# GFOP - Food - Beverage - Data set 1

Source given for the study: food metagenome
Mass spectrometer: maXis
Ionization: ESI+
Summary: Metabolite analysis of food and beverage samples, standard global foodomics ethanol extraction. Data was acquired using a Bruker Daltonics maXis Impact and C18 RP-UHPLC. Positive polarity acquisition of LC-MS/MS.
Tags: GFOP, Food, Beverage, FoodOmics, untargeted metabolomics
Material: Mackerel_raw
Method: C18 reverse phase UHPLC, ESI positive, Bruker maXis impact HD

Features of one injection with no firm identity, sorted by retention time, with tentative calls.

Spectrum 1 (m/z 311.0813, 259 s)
strong (>30%): 108.044 [C6H6NO+] 156.011 [C6H6NO2S+] 156.077 [C6H10N3O2+]
medium (5-30%): 92.049 [C6H6N+] 154.062 [C8H10O3+•] 155.070 [C8H11O3+] 157.080 173.059 218.024 [C6H8N3O4S+ loss of C6H7N] 245.103 [C12H13N4O2+ loss of H2O2S] 311.082 [C12H15N4O4S+ precursor]
weak (<5%): 110.059 [C6H8NO+] 141.053
Result: Likely Sulfadimethoxine, COc1cc(NS(=O)(=O)c2ccc(N)cc2)nc(OC)n1 (C12H14N4O4S, [M+H]+). Class: Benzene and substituted derivatives. Estimated probability 0.79.
Chance of each structure for C12H14N4O4S [M+H]+: Sulfadimethoxine, COc1cc(NS(=O)(=O)c2ccc(N)cc2)nc(OC)n1: 0.79; sulphamoprine, COc1cc(OC)nc(NS(=O)(=O)c2ccc(N)cc2)n1: 0.09; Sulfadoxine, COc1ncnc(NS(=O)(=O)c2ccc(N)cc2)c1OC: 0.05; something else: 0.07

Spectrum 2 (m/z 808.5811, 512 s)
strong (>30%): 184.073
medium (5-30%): 146.982 [C2H5NaO4P+] 389.307 749.515 808.590 [C44H84NNaO8P+ precursor]
weak (<5%): 625.516
Result: Tentative composition C44H84NNaO8P+. Another ion of the same compound would help confirm this. Estimated probability 0.80.

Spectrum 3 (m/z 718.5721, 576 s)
strong (>30%): 184.073 325.273 [C20H37O3+] 577.556 [C38H73O3+]
medium (5-30%): 185.077 251.236 [C17H31O+] 282.278 [C18H36NO+] 294.280 [C19H36NO+] 326.279 339.290 [C21H39O3+] 392.292 [C20H43NO4P+] 578.553 [C37H72NO3+] 718.581 [C40H81NO7P+ precursor]
weak (<5%): 340.295
Result: Tentative composition C40H81NO7P+. Class: Glycerophospholipids. A better scan would help confirm this. Estimated probability 0.78.

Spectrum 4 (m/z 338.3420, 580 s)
strong (>30%): 83.086 [C6H11+] 95.086 [C7H11+] 97.101 [C7H13+] 100.076 [C5H10NO+] 109.101 [C8H13+] 111.080 [C7H11O+] 114.092 [C6H12NO+] 121.102 [C9H13+] 128.108 [C7H14NO+] 135.118 139.109 149.133 [C11H17+] 153.124 303.304 [C22H39+ loss of H2O + NH3] 321.315 [C22H41O+ loss of NH3] 338.341 [C22H44NO+ precursor]
medium (5-30%): 69.071 [C5H9+] 81.070 [C6H9+] 97.067 107.086 [C8H11+] 111.117 [C8H15+] 125.097 [C8H13O+] 142.122 [C8H16NO+] 156.138 [C9H18NO+] 163.147 [C12H19+] 177.163 [C13H21+] 184.170 [C11H22NO+] 296.333
Result: Composition C22H44NO+; not identified further. Class: Fatty Acyls. Estimated probability 1.00.

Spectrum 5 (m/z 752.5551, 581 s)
strong (>30%): 164.008 [C2H8NNaO4P+] 184.073 339.289 [C21H39O3+] 577.518 709.515 [C39H75NaO7P+ loss of C2H5N] 752.557 [C41H80NNaO7P+ precursor]
medium (5-30%): 120.966 135.118 [C10H15+] 145.996 146.984 [C4H4O4P+] 185.077 265.253 [C18H33O+] 307.301 [C21H39O+] 308.299 333.319 340.292 367.318 [C21H44NaO3+] 413.265 414.269 418.308 [C22H45NO4P+] 441.237 [C21H39NaO6P+] 578.522 589.556 [C39H73O3+] 590.561 611.536 [C39H72NaO3+] 612.535 615.567 [C39H76NaO3+] 710.518
Result: Tentative composition C41H80NNaO7P+. Class: Glycerophospholipids. Estimated probability 0.69.

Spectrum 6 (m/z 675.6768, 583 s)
strong (>30%): 338.342 [C22H44NO+]
medium (5-30%): 184.073 303.305 [C22H39+] 321.316 [C22H41O+] 322.319 339.345
weak (<5%): 135.117 [C10H15+] 149.132 [C11H17+]
Result: Tentative composition C44H87N2O2+. Estimated probability 0.85.

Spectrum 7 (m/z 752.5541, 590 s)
strong (>30%): 184.073 339.290 [C21H39O3+] 709.515 [C39H75NaO7P+ loss of C2H5N] 752.555 [C41H80NNaO7P+ precursor]
medium (5-30%): 120.965 164.008 [C2H8NNaO4P+] 185.077 265.253 [C18H33O+] 307.300 [C21H39O+] 340.291 367.320 418.308 [C22H45NO4P+] 441.239 [C21H39NaO6P+] 589.557 [C39H73O3+] 615.570 [C39H76NaO3+] 710.516
weak (<5%): 135.117 [C10H15+] 308.299 320.331 [C22H42N+] 611.537 [C39H72NaO3+]
Result: Tentative composition C41H80NNaO7P+. Class: Glycerophospholipids. Estimated probability 0.69.

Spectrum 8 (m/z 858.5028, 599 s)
strong (>30%): 184.074
medium (5-30%): 164.009 [C2H8NNaO4P+] 185.076 186.077 717.487 854.560 855.563 858.503 [C49H74NNaO8P+ precursor]
weak (<5%): 718.491 815.464 [C47H69NaO8P+ loss of C2H5N]
Result: Tentative composition C49H74NNaO8P+. Class: Glycerophospholipids. Another ion of the same compound would help confirm this. Estimated probability 0.75.

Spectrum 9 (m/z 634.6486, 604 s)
strong (>30%): 268.300 [C18H38N+]
medium (5-30%): 269.303 286.309 366.372 616.639 [C42H82NO+ loss of H2O] 617.642 634.650 [C42H84NO2+ precursor]
weak (<5%): 349.342
Result: C42H84NO2+; most likely C42H83NO2 as [M+H]+. No structure assigned. Estimated probability 0.97.
Chance of each structure for C42H83NO2 [M+H]+: N-[(2S,3R)-3-hydroxyoctadecan-2-yl]tetracos-15-enamide, CCCCCCCCC=CCCCCCCCCCCCCCC(=O)NC(C)C(O)CCCCCCCCCCCCCCC: 0.11; CCCCCCCCC=CCCCCCCCCCCCCCC(=O)NCCCCCCCCCCCCCCCCCCO (in silico): 0.06; something else: 0.83

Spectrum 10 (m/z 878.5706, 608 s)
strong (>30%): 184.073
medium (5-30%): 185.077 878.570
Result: Probably PC 44:12, C52H80NO8P, as [M+H]+. Estimated probability 0.83.

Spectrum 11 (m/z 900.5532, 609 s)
strong (>30%): 146.982 [C2H5NaO4P+] 717.485 718.489 841.478 [C49H71NaO8P+ loss of C3H9N] 842.482 900.552 [C52H80NNaO8P+ precursor]
medium (5-30%): 86.097 [C5H12N+] 513.236 695.504 696.507 719.492 843.486
Result: Probably PC 44:12, C52H80NO8P, as [M+Na]+. Estimated probability 0.85.

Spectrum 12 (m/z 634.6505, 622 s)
strong (>30%): 268.299 [C18H38N+]
medium (5-30%): 269.304 286.309 616.641 [C42H82NO+ loss of H2O] 617.638 634.649 [C42H84NO2+ precursor]
weak (<5%): 366.374 [C24H48NO+]
Result: C42H84NO2+; most likely C42H83NO2 as [M+H]+. No structure assigned. Estimated probability 0.97.
Chance of each structure for C42H83NO2 [M+H]+: N-[(2S,3R)-3-hydroxyoctadecan-2-yl]tetracos-15-enamide, CCCCCCCCC=CCCCCCCCCCCCCCC(=O)NC(C)C(O)CCCCCCCCCCCCCCC: 0.11; CCCCCCCCC=CCCCCCCCCCCCCCC(=O)NCCCCCCCCCCCCCCCCCCO (in silico): 0.06; something else: 0.83

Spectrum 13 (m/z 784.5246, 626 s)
strong (>30%): 184.074
medium (5-30%): 146.982 [C2H5NaO4P+] 185.077 601.460 725.451 [C41H67NaO7P+ loss of C3H9N] 726.456 782.568 784.527 [C44H76NNaO7P+ precursor]
Result: Tentative composition C44H76NNaO7P+. Estimated probability 0.57.

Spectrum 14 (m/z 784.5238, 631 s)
strong (>30%): 184.073
medium (5-30%): 146.982 [C2H5NaO4P+] 185.076 186.078 601.459 725.453 [C41H67NaO7P+ loss of C3H9N] 726.457 782.569 784.525 [C44H76NNaO7P+ precursor]
Result: Tentative composition C44H76NNaO7P+. Estimated probability 0.57.

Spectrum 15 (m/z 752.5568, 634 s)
strong (>30%): 164.008 [C2H8NNaO4P+] 184.073 339.289 [C21H39O3+] 709.513 [C39H75NaO7P+ loss of C2H5N] 752.558 [C41H80NNaO7P+ precursor]
medium (5-30%): 120.966 145.998 [C2H6NNaO3P+] 185.078 265.255 307.299 [C21H39O+] 308.302 333.316 [C23H41O+] 340.293 367.319 [C21H44NaO3+] 418.308 [C22H45NO4P+] 441.237 [C21H39NaO6P+] 577.516 [C35H70NaO4+] 589.555 590.556 611.534 615.569 [C39H76NaO3+] 710.517 750.538
weak (<5%): 711.518
Result: Tentative composition C41H80NNaO7P+. Class: Glycerophospholipids. Estimated probability 0.69.

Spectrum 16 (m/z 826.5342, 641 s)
strong (>30%): 184.074 643.470 767.462 [C43H69NaO8P+ loss of C3H9N] 826.536 [C46H78NNaO8P+ precursor]
medium (5-30%): 146.981 185.077 407.315 621.489 [C41H65O4+] 622.489 644.473 645.483 [C34H71NaO7P+] 768.465
Result: Tentative composition C46H78NNaO8P+. Class: Glycerophospholipids. A better scan would help confirm this. Estimated probability 0.87.

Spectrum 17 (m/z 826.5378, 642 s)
strong (>30%): 184.073 643.469 767.462 [C43H69NaO8P+ loss of C3H9N] 826.536 [C46H78NNaO8P+ precursor]
medium (5-30%): 146.982 [C2H5NaO4P+] 185.076 407.316 [C25H43O4+] 621.490 644.475 645.480 768.463 769.469
weak (<5%): 86.097 [C5H12N+] 622.483
Result: Composition C46H78NNaO8P+; not identified further. Class: Glycerophospholipids. A better scan would help confirm this. Estimated probability 0.93.

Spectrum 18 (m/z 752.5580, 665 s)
strong (>30%): 164.008 [C2H8NNaO4P+] 184.071 589.554 709.513 [C39H75NaO7P+ loss of C2H5N] 710.518 752.556 [C41H80NNaO7P+ precursor]
medium (5-30%): 109.101 [C8H13+] 111.117 [C8H15+] 120.967 135.115 145.997 265.252 307.301 308.302 339.290 [C21H39O3+] 340.295 414.274 [C20H42NNaO4P+] 418.305 [C20H46NNaO4P+] 441.237 [C21H39NaO6P+] 445.271 [C23H42O6P+] 590.558 608.515 611.534 612.510 711.521
weak (<5%): 121.099 149.135 442.239
Result: Tentative composition C41H80NNaO7P+. Class: Glycerophospholipids. Estimated probability 0.69.

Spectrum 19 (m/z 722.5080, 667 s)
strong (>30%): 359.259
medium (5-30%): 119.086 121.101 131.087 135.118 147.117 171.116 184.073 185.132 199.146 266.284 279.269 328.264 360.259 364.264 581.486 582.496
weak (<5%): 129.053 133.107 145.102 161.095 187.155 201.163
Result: Small ions: 171.116 C13H15+, 147.117 C11H15+, 119.086 C9H11+. No confident formula. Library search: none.
